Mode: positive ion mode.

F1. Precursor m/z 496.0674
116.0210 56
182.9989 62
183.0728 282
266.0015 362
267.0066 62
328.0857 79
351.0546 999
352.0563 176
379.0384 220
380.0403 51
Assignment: Likely metal adduct ion. tR 2.6 min.

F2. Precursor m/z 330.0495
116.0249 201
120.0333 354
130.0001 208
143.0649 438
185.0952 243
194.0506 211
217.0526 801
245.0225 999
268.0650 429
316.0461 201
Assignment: No confident match or formula. tR 2.5 min.

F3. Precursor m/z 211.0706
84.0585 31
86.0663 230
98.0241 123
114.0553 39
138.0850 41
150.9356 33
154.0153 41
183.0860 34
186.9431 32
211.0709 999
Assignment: By mass alone: 114.0553 C5H8NO2+, 98.0241 C4H4NO2+. tR 5.1 min.

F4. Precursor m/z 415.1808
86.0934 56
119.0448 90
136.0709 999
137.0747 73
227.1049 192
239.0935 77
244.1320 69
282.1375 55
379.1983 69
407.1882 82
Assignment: Formula candidates: C21H27N4O3S+ (72% of fragment height). tR 2.2 min.

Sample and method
Source given for the study: Escherichia coli
Acquired on: maXis 4G
Extract: solid-phase extraction, methanol eluate
Medium: tryptic soy broth
Material: culture supernatant
Title: AMG Bloom Attack
Keywords: bacteria, cultures, bloom
